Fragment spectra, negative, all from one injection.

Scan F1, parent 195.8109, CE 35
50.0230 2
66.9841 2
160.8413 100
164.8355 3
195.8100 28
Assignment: Likely inorganic or metal-containing ion. Estimated probability 0.65. RT 12.1 min.

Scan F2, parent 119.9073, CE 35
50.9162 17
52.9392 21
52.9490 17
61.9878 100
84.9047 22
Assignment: Likely inorganic or metal-containing ion. Estimated probability 0.65. The spectrum may be mixed. RT 12.2 min.

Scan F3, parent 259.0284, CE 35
92.0262 13 C6H4O-•
93.0340 9 C6H5O- (C4H6O5S lost)
96.9690 7
102.9482 12
136.0159 12 C7H4O3-•
137.0237 11 C7H5O3- (C3H6O3S lost)
146.9379 8
146.9603 6
179.0705 100 C10H11O3- (SO3 lost)
259.0270 14 precursor
Assignment: [M-H]- of C10H12O6S; best candidate, uncertain: propyl 4-hydroxybenzoate sulfate, CCCOC(=O)c1ccc(OS(=O)(=O)O)cc1. A better scan would help confirm this. Estimated probability 0.59. RT 12.0 min.
Chance of each structure for C10H12O6S [M-H]-: propyl 4-hydroxybenzoate sulfate, CCCOC(=O)c1ccc(OS(=O)(=O)O)cc1 (0.59) | not listed (0.41)

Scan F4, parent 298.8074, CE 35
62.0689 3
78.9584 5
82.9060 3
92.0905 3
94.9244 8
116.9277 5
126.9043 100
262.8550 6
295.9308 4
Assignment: Likely inorganic or metal-containing ion. Estimated probability 0.65. RT 13.5 min.

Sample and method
Sample origin: Homo sapiens
Instrument: Thermo Fusion Tribrid Orbitrap
Run details: treatment: after FMT-AID; clinical group: ulcerative colitis; material: colon biopsy; sample source: Biopsy; factor: Post-FMT; chromatography: Reversed phase; ACQUITY UPLC CSH C18 (100 x 1 mm, 1.7 um)
Project: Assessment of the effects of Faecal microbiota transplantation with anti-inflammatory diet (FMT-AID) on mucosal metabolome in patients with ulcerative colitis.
